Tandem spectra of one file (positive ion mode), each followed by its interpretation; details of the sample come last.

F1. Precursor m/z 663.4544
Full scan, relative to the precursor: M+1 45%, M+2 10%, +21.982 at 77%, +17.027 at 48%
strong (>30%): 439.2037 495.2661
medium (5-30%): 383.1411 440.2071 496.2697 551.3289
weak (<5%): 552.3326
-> [M+H]+ of C42H63O4P, probably Tris(2,4-di-tert-butylphenyl)phosphate, CC(C)(C)c1ccc(OP(=O)(Oc2ccc(C(C)(C)C)cc2C(C)(C)C)Oc2ccc(C(C)(C)C)cc2C(C)(C)C)c(C(C)(C)C)c1. Likely class: Organic phosphoric acids and derivatives. tR 391 s. Collision energy 30.
Peaks: 383.1411 = C22H24O4P+ | 439.2037 = C26H32O4P+ | 495.2661 = C30H40O4P+ | 551.3289 = C34H48O4P+
Chance of each structure for C42H63O4P [M+H]+: Tris(2,4-di-tert-butylphenyl)phosphate, CC(C)(C)c1ccc(OP(=O)(Oc2ccc(C(C)(C)C)cc2C(C)(C)C)Oc2ccc(C(C)(C)C)cc2C(C)(C)C)c(C(C)(C)C)c1 (83%) | other (17%)

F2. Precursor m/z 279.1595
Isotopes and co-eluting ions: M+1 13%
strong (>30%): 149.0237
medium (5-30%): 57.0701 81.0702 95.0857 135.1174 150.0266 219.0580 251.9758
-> [M+H]+ of C16H22O4; a weak lead is Dibutyl phthalate, CCCCOC(=O)c1ccccc1C(=O)OCCCC or something close to it. Likely class: Benzene and substituted derivatives. tR 391 s. Collision energy 30.
Peaks: 57.0701 = C4H9+ | 81.0702 = C6H9+ | 95.0857 = C7H11+ | 135.1174 = C10H15+ | 149.0237 = C8H5O3+
Chance of each structure for C16H22O4 [M+H]+: Dibutyl phthalate, CCCCOC(=O)c1ccccc1C(=O)OCCCC (65%) | Diisobutyl phthalate, CC(C)COC(=O)c1ccccc1C(=O)OCC(C)C (8%) | other (27%)

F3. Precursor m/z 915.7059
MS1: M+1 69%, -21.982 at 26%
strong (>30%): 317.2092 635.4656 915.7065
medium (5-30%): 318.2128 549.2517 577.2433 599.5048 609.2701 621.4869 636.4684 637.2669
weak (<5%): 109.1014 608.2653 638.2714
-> Tentative composition C57H96NaO7+. tR 392 s. Collision energy 30.
Peaks: 109.1014 = C8H13+ | 317.2092 = C18H30NaO3+ | 599.5048 = C39H67O4+ | 635.4656 = C39H64NaO5+ | 915.7065 = C57H96NaO7+ precursor

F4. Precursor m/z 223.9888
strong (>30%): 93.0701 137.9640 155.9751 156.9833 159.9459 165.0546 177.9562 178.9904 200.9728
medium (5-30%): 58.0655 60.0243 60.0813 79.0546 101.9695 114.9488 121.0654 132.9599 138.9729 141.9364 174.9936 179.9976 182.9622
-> Reads as inorganic or metal-containing ion. tR 390 s. Collision energy 30.

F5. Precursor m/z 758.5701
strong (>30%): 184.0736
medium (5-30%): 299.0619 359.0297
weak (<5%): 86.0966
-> Likely formula C42H80NO8P ([M+H]+, ion C42H81NO8P+). The spectrum may be mixed. tR 391 s. Collision energy 30.
Peaks: 86.0966 = C5H12N+ | 184.0736 = C5H15NO4P+

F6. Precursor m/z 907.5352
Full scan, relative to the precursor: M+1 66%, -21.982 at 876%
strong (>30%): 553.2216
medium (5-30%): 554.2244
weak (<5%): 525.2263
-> Tentative composition C55H72N4NaO6+. tR 392 s. Collision energy 30.
Peaks: 553.2216 = C33H30N4NaO3+
Chance of each structure for C55H72N4O6 [M+Na]+: Pheophytin-b, C=Cc1c(C)c2cc3nc(c4c5[nH]c(cc6nc(cc1[nH]2)C(C=O)=C6CC)c(C)c5C(=O)C4C(=O)OC)C(CCC(=O)OCC=C(C)CCCC(C)CCCC(C)CCCC(C)C)C3C (13%) | other (87%)

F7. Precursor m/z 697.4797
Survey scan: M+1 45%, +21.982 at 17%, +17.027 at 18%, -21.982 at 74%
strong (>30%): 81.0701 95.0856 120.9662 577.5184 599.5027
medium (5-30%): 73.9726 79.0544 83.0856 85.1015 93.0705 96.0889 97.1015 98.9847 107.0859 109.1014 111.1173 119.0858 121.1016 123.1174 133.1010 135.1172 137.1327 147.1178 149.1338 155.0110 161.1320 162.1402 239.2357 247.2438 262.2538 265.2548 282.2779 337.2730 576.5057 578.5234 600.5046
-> Tentatively the lipid PA 36:4 (C39H69O8P, [M+H]+). A better scan would help confirm this. tR 390 s. Collision energy 30.
Peaks: 79.0544 = C6H7+ | 81.0701 = C6H9+ | 83.0856 = C6H11+ | 85.1015 = C6H13+ | 93.0705 = C7H9+ | 95.0856 = C7H11+ | 97.1015 = C7H13+ | 98.9847 = H4O4P+ | 107.0859 = C8H11+ | 109.1014 = C8H13+ | 111.1173 = C8H15+ | 119.0858 = C9H11+ | 121.1016 = C9H13+ | 123.1174 = C9H15+ | 133.1010 = C10H13+ | 135.1172 = C10H15+ | 137.1327 = C10H17+ | 147.1178 = C11H15+ | 155.0110 = C3H8O5P+ | 161.1320 = C12H17+ | 577.5184 = C37H69O4+ | 599.5027 = C39H67O4+

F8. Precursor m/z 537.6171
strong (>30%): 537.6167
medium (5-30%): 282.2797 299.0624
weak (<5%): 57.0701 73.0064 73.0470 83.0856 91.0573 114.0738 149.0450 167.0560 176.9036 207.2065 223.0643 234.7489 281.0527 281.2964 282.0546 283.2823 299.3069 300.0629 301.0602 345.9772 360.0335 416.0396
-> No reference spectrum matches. Formula: undetermined. By mass alone: 149.0450 C5H9O5+, 83.0856 C6H11+, 57.0701 C4H9+. The spectrum may be mixed. tR 392 s. Collision energy 30.

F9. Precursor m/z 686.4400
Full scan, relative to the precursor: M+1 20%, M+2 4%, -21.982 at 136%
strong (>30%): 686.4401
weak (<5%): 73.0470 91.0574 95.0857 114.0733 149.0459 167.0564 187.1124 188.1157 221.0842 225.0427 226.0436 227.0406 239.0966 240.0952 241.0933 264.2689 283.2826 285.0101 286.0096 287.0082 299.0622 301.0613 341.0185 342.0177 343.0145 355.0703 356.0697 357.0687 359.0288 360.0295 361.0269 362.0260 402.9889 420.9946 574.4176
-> Reads as siloxane background ion. tR 390 s. Collision energy 30.

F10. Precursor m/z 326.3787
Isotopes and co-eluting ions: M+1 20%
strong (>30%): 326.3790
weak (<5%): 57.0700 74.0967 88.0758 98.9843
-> The ion is C22H48N+. A better scan would help confirm this. tR 391 s. Collision energy 30.

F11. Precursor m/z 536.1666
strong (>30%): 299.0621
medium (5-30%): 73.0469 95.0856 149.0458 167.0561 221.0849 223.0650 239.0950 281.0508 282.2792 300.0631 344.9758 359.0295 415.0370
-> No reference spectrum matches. Formula: undetermined. By mass alone: 149.0458 C6H5N4O+, 95.0856 C7H11+. The spectrum may be mixed. tR 391 s. Collision energy 30.

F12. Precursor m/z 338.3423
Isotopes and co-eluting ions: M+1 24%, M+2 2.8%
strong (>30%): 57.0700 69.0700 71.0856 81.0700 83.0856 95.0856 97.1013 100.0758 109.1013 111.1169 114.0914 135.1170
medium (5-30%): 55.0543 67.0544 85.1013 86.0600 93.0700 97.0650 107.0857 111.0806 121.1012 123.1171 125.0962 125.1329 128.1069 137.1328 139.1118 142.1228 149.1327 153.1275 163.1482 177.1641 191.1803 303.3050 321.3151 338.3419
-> Likely formula C22H43NO ([M+H]+, ion C22H44NO+). Likely class: Fatty Acyls. tR 392 s. Collision energy 30.
Peaks: 55.0543 = C4H7+ | 57.0700 = C4H9+ | 67.0544 = C5H7+ | 69.0700 = C5H9+ | 71.0856 = C5H11+ | 81.0700 = C6H9+ | 83.0856 = C6H11+ | 85.1013 = C6H13+ | 86.0600 = C4H8NO+ | 93.0700 = C7H9+ | 95.0856 = C7H11+ | 97.0650 = C6H9O+ | 97.1013 = C7H13+ | 100.0758 = C5H10NO+ | 107.0857 = C8H11+ | 109.1013 = C8H13+ | 111.0806 = C7H11O+ | 111.1169 = C8H15+ | 114.0914 = C6H12NO+ | 121.1012 = C9H13+ | 123.1171 = C9H15+ | 125.0962 = C8H13O+ | 125.1329 = C9H17+ | 128.1069 = C7H14NO+ | 135.1170 = C10H15+ | 137.1328 = C10H17+ | 139.1118 = C9H15O+ | 142.1228 = C8H16NO+ | 149.1327 = C11H17+ | 153.1275 = C10H17O+ | 163.1482 = C12H19+ | 177.1641 = C13H21+ | 303.3050 = C22H39+ | 321.3151 = C22H41O+ | 338.3419 = C22H44NO+ precursor

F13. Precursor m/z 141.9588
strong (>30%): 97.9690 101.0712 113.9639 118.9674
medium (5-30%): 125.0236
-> Reads as inorganic or metal-containing ion. tR 392 s. Collision energy 30.

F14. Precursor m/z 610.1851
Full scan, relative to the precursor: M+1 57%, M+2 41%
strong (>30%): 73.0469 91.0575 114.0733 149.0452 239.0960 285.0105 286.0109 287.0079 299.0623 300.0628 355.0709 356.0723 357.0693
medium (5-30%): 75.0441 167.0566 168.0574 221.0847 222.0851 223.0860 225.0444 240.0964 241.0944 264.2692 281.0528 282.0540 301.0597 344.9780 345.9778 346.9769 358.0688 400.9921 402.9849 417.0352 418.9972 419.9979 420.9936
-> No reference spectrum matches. Formula: undetermined. By mass alone: 167.0566 C6H7N4O2+, 75.0441 C3H7O2+. tR 390 s. Collision energy 30.

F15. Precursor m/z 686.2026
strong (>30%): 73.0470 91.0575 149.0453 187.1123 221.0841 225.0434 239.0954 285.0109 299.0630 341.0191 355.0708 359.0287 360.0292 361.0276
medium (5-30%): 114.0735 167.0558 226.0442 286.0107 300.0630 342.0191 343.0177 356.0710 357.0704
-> Reads as siloxane background ion. The spectrum may be mixed. tR 390 s. Collision energy 30.

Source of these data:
Acquired on: Thermo Orbitrap Exploris 120
Material: sterilized milk culture
Treatment: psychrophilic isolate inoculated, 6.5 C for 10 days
Method: positive ion mode
Strain: isolate B61
Group: psychrophile
Run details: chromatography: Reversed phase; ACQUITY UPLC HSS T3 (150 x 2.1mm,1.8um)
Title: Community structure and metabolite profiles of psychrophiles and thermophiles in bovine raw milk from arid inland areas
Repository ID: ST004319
